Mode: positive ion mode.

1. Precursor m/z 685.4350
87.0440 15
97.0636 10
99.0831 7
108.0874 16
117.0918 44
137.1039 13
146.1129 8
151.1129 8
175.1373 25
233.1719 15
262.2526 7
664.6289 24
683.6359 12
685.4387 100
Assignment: Best ion formula, uncertain: C42H63NaO4P+. This ion alone may not settle the call. RT 9.2 min.

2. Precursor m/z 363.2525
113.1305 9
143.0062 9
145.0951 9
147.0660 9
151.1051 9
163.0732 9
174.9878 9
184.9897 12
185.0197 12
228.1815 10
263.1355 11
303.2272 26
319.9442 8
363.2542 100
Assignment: Best ion formula, uncertain: C20H36NaO4+. A better scan would help confirm this. RT 6.5 min.

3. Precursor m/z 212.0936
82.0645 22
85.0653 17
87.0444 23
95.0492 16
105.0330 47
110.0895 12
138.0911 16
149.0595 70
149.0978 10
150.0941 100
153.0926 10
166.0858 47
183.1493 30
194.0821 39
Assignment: Losses from the precursor: H2O to 194.0821. Fragments with one fitting formula: 87.0444 C4H7O2+, 85.0653 C5H9O+, 82.0645 C5H8N+. RT 3.0 min.

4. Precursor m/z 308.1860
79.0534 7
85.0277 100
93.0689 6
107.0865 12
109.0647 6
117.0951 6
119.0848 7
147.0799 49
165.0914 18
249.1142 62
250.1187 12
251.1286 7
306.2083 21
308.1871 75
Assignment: Fragments with one fitting formula: 107.0865 C8H11+. RT 3.1 min.

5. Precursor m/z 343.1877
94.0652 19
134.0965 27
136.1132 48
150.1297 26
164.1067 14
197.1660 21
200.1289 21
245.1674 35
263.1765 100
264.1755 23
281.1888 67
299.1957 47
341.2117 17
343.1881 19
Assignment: C16H27N2O6+; most likely C16H26N2O6 as [M+H]+. No structure assigned. A better scan would help confirm this. RT 2.8 min.
Assigned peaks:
- m/z 94.0652 C6H8N+
- m/z 134.0965 C9H12N+
- m/z 136.1132 C9H14N+
- m/z 164.1067 C10H14NO+
- m/z 197.1660 C11H21N2O+
- m/z 200.1289 C10H18NO3+
- m/z 263.1765 C15H23N2O2+
- m/z 343.1881 precursor

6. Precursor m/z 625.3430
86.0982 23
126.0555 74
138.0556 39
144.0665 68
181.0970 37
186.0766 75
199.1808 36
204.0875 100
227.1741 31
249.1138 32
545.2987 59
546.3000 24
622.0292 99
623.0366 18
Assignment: Fragments with one fitting formula: 144.0665 C6H10NO3+. RT 2.9 min.

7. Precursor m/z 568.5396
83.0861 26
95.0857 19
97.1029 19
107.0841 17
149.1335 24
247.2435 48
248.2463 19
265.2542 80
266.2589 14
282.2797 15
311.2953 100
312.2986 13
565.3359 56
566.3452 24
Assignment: Best ion formula, uncertain: C36H71O4+. The selected precursor is its M+1 isotope peak. RT 8.9 min.

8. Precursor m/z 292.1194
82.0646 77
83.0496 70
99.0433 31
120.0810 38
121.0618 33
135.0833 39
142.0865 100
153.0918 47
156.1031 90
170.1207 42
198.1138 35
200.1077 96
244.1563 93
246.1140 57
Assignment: C15H18NO5+; most likely C15H17NO5 as [M+H]+. No structure assigned. RT 3.1 min.
Assigned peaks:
- m/z 82.0646 C5H8N+
- m/z 83.0496 C5H7O+
- m/z 120.0810 C8H10N+
- m/z 142.0865 C7H12NO2+
- m/z 153.0918 C9H13O2+
- m/z 156.1031 C8H14NO2+
- m/z 200.1077 C13H14NO+
- m/z 246.1140 C14H16NO3+

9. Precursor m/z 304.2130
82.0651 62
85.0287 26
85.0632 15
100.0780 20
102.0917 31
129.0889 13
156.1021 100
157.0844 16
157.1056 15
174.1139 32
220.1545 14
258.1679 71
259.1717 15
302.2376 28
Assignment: C15H30NO5+; most likely C15H29NO5 as [M+H]+. No structure assigned. RT 3.3 min.
Assigned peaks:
- m/z 82.0651 C5H8N+
- m/z 85.0287 C4H5O2+
- m/z 102.0917 C5H12NO+
- m/z 156.1021 C8H14NO2+
- m/z 174.1139 C8H16NO3+
- m/z 220.1545 C10H22NO4+

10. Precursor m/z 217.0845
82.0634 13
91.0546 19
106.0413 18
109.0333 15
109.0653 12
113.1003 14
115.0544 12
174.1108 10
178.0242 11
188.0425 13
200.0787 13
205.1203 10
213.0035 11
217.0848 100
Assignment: Best ion formula, uncertain: C11H14NaO3+. RT 3.5 min.

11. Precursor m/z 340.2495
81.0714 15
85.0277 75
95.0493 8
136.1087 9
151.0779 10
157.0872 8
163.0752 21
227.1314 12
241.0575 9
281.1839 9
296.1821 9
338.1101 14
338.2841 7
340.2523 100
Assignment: Fragments with one fitting formula: 157.0872 C8H13O3+. Candidate ion formulas, none certain: C19H34NO4+, score 0.36. RT 3.8 min.

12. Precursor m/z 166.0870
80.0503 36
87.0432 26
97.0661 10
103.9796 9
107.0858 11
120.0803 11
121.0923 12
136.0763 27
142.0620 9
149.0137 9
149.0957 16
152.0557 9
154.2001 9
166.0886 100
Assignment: Losses from the precursor: CH2O to 136.0763, CH2O2 to 120.0803. Fragments with one fitting formula: 120.0803 C8H10N+, 107.0858 C8H11+, 80.0503 C5H6N+. Commonly read as 120.0803 (phenylalanine immonium), though other structures fit. RT 3.1 min.

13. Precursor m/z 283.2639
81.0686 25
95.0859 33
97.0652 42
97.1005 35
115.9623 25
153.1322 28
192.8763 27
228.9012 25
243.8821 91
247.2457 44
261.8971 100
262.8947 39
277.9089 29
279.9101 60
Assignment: Best ion formula, uncertain: C18H35O2+. Some main peaks are unassigned, so the spectrum may be mixed. RT 7.5 min.

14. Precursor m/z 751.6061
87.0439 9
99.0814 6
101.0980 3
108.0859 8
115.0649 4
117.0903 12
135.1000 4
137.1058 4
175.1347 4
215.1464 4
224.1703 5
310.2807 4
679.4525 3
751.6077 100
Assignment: Fragments with one fitting formula: 99.0814 C6H11O+, 87.0439 C4H7O2+. RT 9.6 min.

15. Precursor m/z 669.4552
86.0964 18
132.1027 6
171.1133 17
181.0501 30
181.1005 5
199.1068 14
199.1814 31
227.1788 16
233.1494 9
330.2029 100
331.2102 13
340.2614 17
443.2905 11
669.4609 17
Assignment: Fragments with one fitting formula: 132.1027 C6H14NO2+, 86.0964 C5H12N+. Commonly read as 86.0964 (leucine or isoleucine immonium), though other structures fit. RT 3.1 min.

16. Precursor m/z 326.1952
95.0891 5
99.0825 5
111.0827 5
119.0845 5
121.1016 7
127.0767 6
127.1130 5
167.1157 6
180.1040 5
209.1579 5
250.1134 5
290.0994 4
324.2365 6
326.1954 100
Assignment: Best ion formula, uncertain: C15H29NNaO5+. This ion alone may not settle the call. RT 3.3 min.

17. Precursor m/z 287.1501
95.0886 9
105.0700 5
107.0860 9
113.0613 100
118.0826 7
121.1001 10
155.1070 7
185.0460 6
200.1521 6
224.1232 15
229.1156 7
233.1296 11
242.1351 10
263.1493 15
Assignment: Best ion formula, uncertain: C14H23O6+. Some main peaks are unassigned, so the spectrum may be mixed. RT 4.0 min.

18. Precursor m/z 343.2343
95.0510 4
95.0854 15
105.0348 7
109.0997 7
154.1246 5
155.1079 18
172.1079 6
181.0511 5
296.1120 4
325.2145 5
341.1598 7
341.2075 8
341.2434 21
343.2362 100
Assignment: Fragments with one fitting formula: 95.0854 C7H11+. RT 3.0 min.

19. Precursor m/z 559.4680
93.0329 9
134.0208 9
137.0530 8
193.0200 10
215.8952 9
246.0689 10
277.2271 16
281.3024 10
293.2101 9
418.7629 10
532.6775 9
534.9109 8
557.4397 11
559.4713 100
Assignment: Best ion formula, uncertain: C34H64NaO4+. This ion alone may not settle the call. RT 8.4 min.

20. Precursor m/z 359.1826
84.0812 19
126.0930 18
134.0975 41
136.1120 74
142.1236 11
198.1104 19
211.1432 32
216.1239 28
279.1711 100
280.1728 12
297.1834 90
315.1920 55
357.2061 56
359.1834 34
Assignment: Losses from the precursor: CO2 to 315.1920. Fragments with one fitting formula: 142.1236 C8H16NO+, 136.1120 C9H14N+, 134.0975 C9H12N+, 84.0812 C5H10N+. Commonly read as 84.0812 (lysine or pipecolate immonium), though other structures fit. RT 2.8 min.

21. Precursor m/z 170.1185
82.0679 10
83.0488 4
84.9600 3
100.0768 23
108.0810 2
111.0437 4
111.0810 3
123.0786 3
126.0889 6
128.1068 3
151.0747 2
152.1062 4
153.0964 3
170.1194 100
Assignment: C9H16NO2+; most likely C9H15NO2 as [M+H]+. No structure assigned. RT 2.8 min.
Assigned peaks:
- m/z 83.0488 C5H7O+
- m/z 100.0768 C5H10NO+
- m/z 108.0810 C7H10N+
- m/z 111.0437 C6H7O2+
- m/z 111.0810 C7H11O+
- m/z 128.1068 C7H14NO+
- m/z 170.1194 precursor

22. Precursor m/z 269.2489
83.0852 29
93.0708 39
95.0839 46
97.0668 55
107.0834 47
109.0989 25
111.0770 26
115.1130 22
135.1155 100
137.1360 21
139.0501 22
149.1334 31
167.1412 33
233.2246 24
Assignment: Ion formula C17H33O2+; adduct and structure open. Some main peaks are unassigned, so the spectrum may be mixed. RT 5.6 min.

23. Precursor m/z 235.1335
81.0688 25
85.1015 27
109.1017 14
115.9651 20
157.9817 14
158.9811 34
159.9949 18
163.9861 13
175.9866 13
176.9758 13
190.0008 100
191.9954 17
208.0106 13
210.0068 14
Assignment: Fragments with one fitting formula: 109.1017 C8H13+, 85.1015 C6H13+. RT 6.8 min.

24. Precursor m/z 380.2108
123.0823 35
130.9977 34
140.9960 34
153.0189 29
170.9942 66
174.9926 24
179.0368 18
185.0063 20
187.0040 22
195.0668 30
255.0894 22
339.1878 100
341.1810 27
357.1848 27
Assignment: No annotation. RT 9.9 min.

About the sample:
Organism or sample type: Homo sapiens
Instrument: maXis
Study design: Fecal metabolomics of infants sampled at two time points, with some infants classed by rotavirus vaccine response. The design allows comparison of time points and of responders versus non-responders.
Run details: clinical group: rotavirus vaccine non-responder; recent antibiotic use: <6 months; extract: ethanol extraction; material: stool
Dataset: CMI - UVA Fecal Metabolomics 10.11.2018
